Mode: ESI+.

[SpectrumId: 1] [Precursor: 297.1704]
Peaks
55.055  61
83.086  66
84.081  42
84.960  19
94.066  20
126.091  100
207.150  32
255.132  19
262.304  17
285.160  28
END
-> Low-mass fragments fit 126.091 C7H12NO+, 84.081 C5H10N+, 83.086 C6H11+, 55.055 C4H7+. Possible markers: 84.081 (lysine or pipecolate immonium). Tentative formulas, best first: C17H21N4O+ (score 0.21, explains 59%). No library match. It comes off at 12.2 min. CE 30.

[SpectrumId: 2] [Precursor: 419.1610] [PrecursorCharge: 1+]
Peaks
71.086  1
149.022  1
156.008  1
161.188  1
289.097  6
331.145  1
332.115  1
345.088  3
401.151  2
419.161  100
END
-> Likely formula C19H28N2O5S ([M+Na]+, ion C19H28N2NaO5S+). A better scan would help confirm this. Confidence 0.90. It comes off at 12.6 min. CE 30.
Chance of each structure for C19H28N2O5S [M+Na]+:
- CC(C)(CO)C(O)C(=O)NCCC(=O)NCCSC(=O)Cc1ccccc1 (in silico) 0.17
- something else 0.83
Peaks:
- 71.086 C5H11+
- 289.097 C13H18N2NaO2S+
- 331.145 C16H24N2NaO2S+ (C3H4O3 lost)
- 345.088 C15H18N2NaO4S+ (C4H10O lost)
- 401.151 C19H26N2NaO4S+ (H2O lost)
- 419.161 precursor

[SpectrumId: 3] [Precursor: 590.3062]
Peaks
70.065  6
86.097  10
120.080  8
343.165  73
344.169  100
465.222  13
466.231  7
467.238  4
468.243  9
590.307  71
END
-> [M+H]+ of C33H40N4O6; best candidate, uncertain: C=CC1=C(C)C(CC2=NC(=Cc3[nH]c(CC4NC(=O)C(C)=C4CC)c(C)c3CCC(=O)O)C(CCC(=O)O)=C2C)NC1=O. Likely class: Tetrapyrroles and derivatives. The selected precursor is its M+1 isotope peak. Confidence 0.57. It comes off at 12.2 min. CE 30.

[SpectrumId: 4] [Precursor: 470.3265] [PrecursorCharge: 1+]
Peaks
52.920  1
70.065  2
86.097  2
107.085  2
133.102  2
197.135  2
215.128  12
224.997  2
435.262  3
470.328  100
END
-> Best ion formula, uncertain: C29H44NO4+. Confidence 0.51. It comes off at 12.6 min. CE 30.
Peaks:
- 70.065 C4H8N+
- 86.097 C5H12N+
- 107.085 C8H11+
- 133.102 C10H13+
- 215.128 C11H19O4+
- 470.328 precursor

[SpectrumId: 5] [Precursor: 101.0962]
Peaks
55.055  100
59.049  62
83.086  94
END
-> Likely formula C6H12O ([M+H]+, ion C6H13O+). Confidence 0.73. It comes off at 12.4 min. CE 30.
Peaks:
- 55.055 C4H7+ (C2H6O lost)
- 59.049 C3H7O+ (C3H6 lost)
- 83.086 C6H11+ (H2O lost)

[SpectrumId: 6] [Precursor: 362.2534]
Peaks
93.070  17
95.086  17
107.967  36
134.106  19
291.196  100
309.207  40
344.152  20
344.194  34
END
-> Best ion formula, uncertain: C18H36NO6+. Confidence 0.59. It comes off at 12.3 min. CE 30.
Chance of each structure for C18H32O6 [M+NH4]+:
- delta14-10-PhytoF, CCC(O)C=CC1OC(C(O)CCCCCCCC(=O)O)CC1O 0.14
- delta14-9-PhytoF, CCC(O)C=CC(O)C1CC(O)C(CCCCCCCC(=O)O)O1 0.04
- something else 0.82
Peaks:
- 93.070 C7H9+
- 95.086 C7H11+
- 291.196 C18H27O3+ (H9NO3 lost)
- 309.207 C18H29O4+ (2 H2O + NH3 lost)

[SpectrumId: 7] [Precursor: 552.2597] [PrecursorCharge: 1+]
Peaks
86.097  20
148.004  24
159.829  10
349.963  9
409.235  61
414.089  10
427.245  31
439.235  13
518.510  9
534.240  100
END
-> Best ion formula, uncertain: C26H43NNaO8S+. This ion alone may not settle the call. Confidence 0.86. It comes off at 12.7 min. CE 30.
Peaks:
- 86.097 C5H12N+
- 148.004 C2H7NNaO3S+
- 427.245 C24H36NaO5+
- 439.235 C20H39O8S+

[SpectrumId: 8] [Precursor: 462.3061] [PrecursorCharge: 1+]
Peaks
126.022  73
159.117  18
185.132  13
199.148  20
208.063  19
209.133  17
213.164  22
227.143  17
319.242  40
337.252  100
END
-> Low-mass fragments fit 159.117 C12H15+. No confident formula. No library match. It comes off at 12.5 min. CE 30.

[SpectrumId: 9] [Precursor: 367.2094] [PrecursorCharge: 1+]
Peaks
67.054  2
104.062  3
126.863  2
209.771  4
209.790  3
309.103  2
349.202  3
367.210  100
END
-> Composition C18H32NaO6+; not identified further. This ion alone may not settle the call. It comes off at 12.3 min. CE 30.

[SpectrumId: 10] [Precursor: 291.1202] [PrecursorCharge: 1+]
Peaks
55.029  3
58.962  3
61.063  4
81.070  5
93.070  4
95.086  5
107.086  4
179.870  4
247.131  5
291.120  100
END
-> Best ion formula, uncertain: C14H20NaO5+. Confidence 0.68. It comes off at 12.7 min. CE 30.
Chance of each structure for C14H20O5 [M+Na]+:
- 5-(3-ethoxycarbonylcyclopent-2-en-1-yl)-3-oxohexanoic acid, CCOC(=O)C1=CC(C(C)CC(=O)CC(=O)O)CC1 0.20
- CCCCCc1oc(CCC(=O)O)c(C(=O)O)c1C 0.07
- something else 0.73
Peaks:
- 81.070 C6H9+
- 93.070 C7H9+
- 95.086 C7H11+
- 107.086 C8H11+
- 247.131 C13H20NaO3+ (CO2 lost)
- 291.120 precursor

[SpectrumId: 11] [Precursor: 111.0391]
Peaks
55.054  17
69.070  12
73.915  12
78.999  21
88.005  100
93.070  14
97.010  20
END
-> No confident formula. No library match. The spectrum may be mixed. It comes off at 12.3 min. CE 30.

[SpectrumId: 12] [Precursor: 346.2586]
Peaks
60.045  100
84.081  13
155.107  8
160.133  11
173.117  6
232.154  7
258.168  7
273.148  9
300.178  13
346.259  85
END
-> Tentative formulas, best first: C18H36NO5+ (score 0.84, explains 57%). Assuming C18H36NO5+: fragment formulas: 232.154 C11H22NO4+, 173.117 C9H17O3+, 160.133 C8H18NO2+, 155.107 C9H15O2+, 84.081 C5H10N+, 60.045 C2H6NO+. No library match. It comes off at 12.4 min. CE 30.

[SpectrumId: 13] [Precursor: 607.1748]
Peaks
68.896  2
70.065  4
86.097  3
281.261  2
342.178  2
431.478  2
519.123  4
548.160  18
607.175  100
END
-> Low-mass fragments fit 86.097 C5H12N+, 70.065 C4H8N+. Possible markers: 86.097 (leucine or isoleucine immonium), 70.065 (proline immonium). Tentative formulas, best first: C31H31N2O9S+ (score 0.16, explains 72%). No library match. It comes off at 12.7 min. CE 30.

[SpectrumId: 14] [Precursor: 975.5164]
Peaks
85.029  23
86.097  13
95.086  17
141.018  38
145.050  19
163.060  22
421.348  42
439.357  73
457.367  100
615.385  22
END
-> Low-mass fragments fit 145.050 C6H9O4+, 141.018 C6H5O4+, 95.086 C7H11+, 86.097 C5H12N+, 85.029 C4H5O2+. No confident formula. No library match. It comes off at 12.3 min. CE 30.

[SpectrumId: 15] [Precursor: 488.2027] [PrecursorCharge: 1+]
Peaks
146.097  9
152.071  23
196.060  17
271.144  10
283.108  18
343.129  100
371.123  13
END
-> Likely formula C24H29N3O8 ([M+H]+, ion C24H30N3O8+). Likely class: Carboxylic acids and derivatives. Confidence 0.86. It comes off at 12.8 min. CE 30.
Peaks:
- 146.097 C10H12N+
- 152.071 C8H10NO2+
- 196.060 C9H10NO4+
- 271.144 C16H19N2O2+
- 283.108 C16H15N2O3+
- 343.129 C18H19N2O5+
- 371.123 C19H19N2O6+

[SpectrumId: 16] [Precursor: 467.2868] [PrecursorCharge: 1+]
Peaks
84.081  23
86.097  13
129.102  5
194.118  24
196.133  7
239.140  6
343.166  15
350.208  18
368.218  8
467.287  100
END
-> Low-mass fragments fit 129.102 C6H13N2O+, 86.097 C5H12N+, 84.081 C5H10N+. Possible markers: 86.097 (leucine or isoleucine immonium), 84.081 (lysine or pipecolate immonium). No confident formula. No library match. It comes off at 12.1 min. CE 30.

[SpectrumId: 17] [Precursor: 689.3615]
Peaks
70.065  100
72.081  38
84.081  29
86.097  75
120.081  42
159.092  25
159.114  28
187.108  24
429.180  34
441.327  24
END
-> Low-mass fragments fit 159.092 C10H11N2+, 120.081 C8H10N+, 86.097 C5H12N+, 84.081 C5H10N+, 72.081 C4H10N+, 70.065 C4H8N+. Possible markers: 159.092 (tryptophan immonium), 120.081 (phenylalanine immonium), 86.097 (leucine or isoleucine immonium). No confident formula. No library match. It comes off at 12.5 min. CE 30.

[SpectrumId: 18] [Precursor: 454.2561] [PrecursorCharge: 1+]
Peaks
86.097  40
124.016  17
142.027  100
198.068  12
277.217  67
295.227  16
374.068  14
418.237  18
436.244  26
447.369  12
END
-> Tentative formulas, best first: C20H41NO8P+ (score 0.83, explains 72%); C25H37NNaO5+ (score 0.12, explains 72%). The first would be C20H40NO8P as [M+H]+. Assuming C20H41NO8P+: assigned ions: 418.237 C20H37NO6P+, 295.227 C18H31O3+, 277.217 C18H29O2+, 142.027 C2H9NO4P+, 124.016 C2H7NO3P+, 86.097 C5H12N+. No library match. It comes off at 12.3 min. CE 30.

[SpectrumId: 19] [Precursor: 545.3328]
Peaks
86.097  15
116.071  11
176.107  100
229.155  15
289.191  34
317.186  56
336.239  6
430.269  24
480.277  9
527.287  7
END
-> Likely formula C29H44N4O6 ([M+H]+, ion C29H45N4O6+). Confidence 0.75. It comes off at 12.1 min. CE 30.
Peaks:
- 86.097 C5H12N+
- 116.071 C5H10NO2+
- 176.107 C11H14NO+
- 229.155 C11H21N2O3+
- 289.191 C17H25N2O2+
- 317.186 C18H25N2O3+
- 336.239 C16H34NO6+
- 430.269 C24H36N3O4+

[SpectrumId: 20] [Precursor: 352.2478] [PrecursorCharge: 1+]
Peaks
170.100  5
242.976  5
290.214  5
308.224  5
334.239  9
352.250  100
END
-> Best ion formula, uncertain: C20H34NO4+. A better scan would help confirm this. It comes off at 12.6 min. CE 30.

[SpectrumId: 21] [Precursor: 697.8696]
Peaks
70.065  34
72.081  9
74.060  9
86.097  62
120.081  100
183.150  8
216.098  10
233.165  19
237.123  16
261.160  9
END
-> Low-mass fragments fit 120.081 C8H10N+, 86.097 C5H12N+, 74.060 C3H8NO+, 72.081 C4H10N+, 70.065 C4H8N+. Possible markers: 120.081 (phenylalanine immonium), 86.097 (leucine or isoleucine immonium), 70.065 (proline immonium). No confident formula. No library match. It comes off at 12.2 min. CE 30.

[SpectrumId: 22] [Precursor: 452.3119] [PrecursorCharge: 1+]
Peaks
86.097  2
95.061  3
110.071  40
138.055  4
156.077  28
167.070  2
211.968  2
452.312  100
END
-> Best ion formula, uncertain: C24H42N3O5+. The call may need more than this one scan. Confidence 0.59. It comes off at 12.3 min. CE 30.
Chance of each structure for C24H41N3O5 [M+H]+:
- O=C(O)CCCCCCCCCCCCCCCCC(=O)NC(Cc1cnc[nH]1)C(=O)O (in silico) 0.06
- O=C(CCCCCCCC1OC1CCCCCCCCO)NC(Cc1cnc[nH]1)C(=O)O (in silico) 0.04
- something else 0.90
Peaks:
- 86.097 C5H12N+
- 95.061 C5H7N2+
- 110.071 C5H8N3+
- 138.055 C7H8NO2+
- 156.077 C6H10N3O2+
- 167.070 C9H11O3+
- 452.312 precursor

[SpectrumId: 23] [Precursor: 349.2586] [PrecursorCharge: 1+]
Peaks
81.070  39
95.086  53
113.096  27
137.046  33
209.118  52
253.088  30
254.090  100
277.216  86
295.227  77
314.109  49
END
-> Likely formula C18H36O6 ([M+H]+, ion C18H37O6+). It comes off at 12.3 min. CE 30.

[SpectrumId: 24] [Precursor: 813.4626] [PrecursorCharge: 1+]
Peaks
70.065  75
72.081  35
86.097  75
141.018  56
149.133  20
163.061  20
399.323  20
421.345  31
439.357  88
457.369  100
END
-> Low-mass fragments fit 149.133 C11H17+, 86.097 C5H12N+, 72.081 C4H10N+, 70.065 C4H8N+. Possible markers: 86.097 (leucine or isoleucine immonium), 70.065 (proline immonium). No confident formula. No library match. It comes off at 12.6 min. CE 30.

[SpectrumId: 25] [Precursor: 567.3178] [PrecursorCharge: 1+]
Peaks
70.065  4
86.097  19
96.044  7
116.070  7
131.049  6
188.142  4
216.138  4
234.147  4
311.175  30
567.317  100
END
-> Low-mass fragments fit 116.070 C5H10NO2+, 96.044 C5H6NO+, 86.097 C5H12N+, 70.065 C4H8N+. Possible markers: 86.097 (leucine or isoleucine immonium). Tentative formulas, best first: C31H43N4O6+ (score 0.23, explains 84%). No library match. It comes off at 12.6 min. CE 30.

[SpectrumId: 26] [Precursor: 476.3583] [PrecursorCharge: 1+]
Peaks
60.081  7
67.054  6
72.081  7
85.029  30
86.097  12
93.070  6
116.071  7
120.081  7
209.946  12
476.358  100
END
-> Low-mass fragments fit 120.081 C8H10N+, 116.071 C5H10NO2+, 93.070 C7H9+, 86.097 C5H12N+, 85.029 C4H5O2+, 72.081 C4H10N+, 67.054 C5H7+, 60.081 C3H10N+. Possible markers: 120.081 (phenylalanine immonium), 86.097 (leucine or isoleucine immonium), 85.029 (the acylcarnitine marker). No confident formula. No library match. It comes off at 12.3 min. CE 30.

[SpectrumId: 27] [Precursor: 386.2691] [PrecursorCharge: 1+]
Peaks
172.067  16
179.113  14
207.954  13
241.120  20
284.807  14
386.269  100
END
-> Best ion formula, uncertain: C24H36NO3+. It comes off at 12.3 min. CE 30.

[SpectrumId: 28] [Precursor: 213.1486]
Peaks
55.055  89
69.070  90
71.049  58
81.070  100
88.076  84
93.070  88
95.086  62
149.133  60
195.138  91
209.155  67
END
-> Likely formula C12H20O3 ([M+H]+, ion C12H21O3+). Confidence 0.72. It comes off at 12.2 min. CE 30.
Chance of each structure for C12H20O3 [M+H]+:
- oxacyclotridecane-2,3-dione, O=C1CCCCCCCCCCOC1=O 0.09
- something else 0.91
Peaks:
- 55.055 C4H7+
- 69.070 C5H9+
- 71.049 C4H7O+
- 81.070 C6H9+
- 93.070 C7H9+
- 95.086 C7H11+
- 149.133 C11H17+ (CH2O2 + H2O lost)
- 195.138 C12H19O2+ (H2O lost)

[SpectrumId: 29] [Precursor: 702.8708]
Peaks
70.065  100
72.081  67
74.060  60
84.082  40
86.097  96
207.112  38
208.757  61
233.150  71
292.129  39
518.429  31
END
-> Low-mass fragments fit 86.097 C5H12N+, 74.060 C3H8NO+, 72.081 C4H10N+, 70.065 C4H8N+. Possible markers: 86.097 (leucine or isoleucine immonium), 70.065 (proline immonium). No confident formula. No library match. It comes off at 12.1 min. CE 30.

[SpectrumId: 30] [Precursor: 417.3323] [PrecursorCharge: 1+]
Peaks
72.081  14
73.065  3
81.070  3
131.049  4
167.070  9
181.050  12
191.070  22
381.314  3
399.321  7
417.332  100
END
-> Best ion formula, uncertain: C22H45N2O5+. Confidence 0.81. It comes off at 12.7 min. CE 30.
Peaks:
- 72.081 C4H10N+
- 73.065 C4H9O+
- 81.070 C6H9+
- 131.049 C9H7O+
- 167.070 C9H11O3+
- 181.050 C9H9O4+
- 191.070 C11H11O3+
- 399.321 C22H43N2O4+ (H2O lost)
- 417.332 precursor

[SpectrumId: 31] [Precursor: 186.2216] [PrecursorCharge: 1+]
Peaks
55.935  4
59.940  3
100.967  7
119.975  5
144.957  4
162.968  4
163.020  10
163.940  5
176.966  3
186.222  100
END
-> Best ion formula, uncertain: C12H28N+. It comes off at 12.6 min. CE 30.

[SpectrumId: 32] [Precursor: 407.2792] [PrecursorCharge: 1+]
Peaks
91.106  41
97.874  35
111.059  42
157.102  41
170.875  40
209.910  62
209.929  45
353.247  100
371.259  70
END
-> Best ion formula, uncertain: C24H39O5+. It comes off at 12.7 min. CE 30.

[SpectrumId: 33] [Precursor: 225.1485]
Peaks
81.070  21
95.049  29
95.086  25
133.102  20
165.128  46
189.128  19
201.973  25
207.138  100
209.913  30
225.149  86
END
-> Likely formula C13H20O3 ([M+H]+, ion C13H21O3+). Confidence 0.70. It comes off at 12.6 min. CE 30.
Peaks:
- 81.070 C6H9+
- 95.049 C6H7O+
- 95.086 C7H11+
- 133.102 C10H13+ (C3H8O3 lost)
- 165.128 C11H17O+ (C2H4O2 lost)
- 189.128 C13H17O+ (2 H2O lost)
- 207.138 C13H19O2+ (H2O lost)
- 225.149 precursor

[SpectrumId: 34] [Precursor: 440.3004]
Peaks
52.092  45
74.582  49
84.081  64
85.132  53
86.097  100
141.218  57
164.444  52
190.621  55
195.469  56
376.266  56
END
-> Best ion formula, uncertain: C24H42NO6+. This ion alone may not settle the call. Much of the strong signal is not assigned to this ion. It comes off at 12.2 min. CE 30.

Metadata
Instrument: Thermo Q Exactive Orbitrap
Study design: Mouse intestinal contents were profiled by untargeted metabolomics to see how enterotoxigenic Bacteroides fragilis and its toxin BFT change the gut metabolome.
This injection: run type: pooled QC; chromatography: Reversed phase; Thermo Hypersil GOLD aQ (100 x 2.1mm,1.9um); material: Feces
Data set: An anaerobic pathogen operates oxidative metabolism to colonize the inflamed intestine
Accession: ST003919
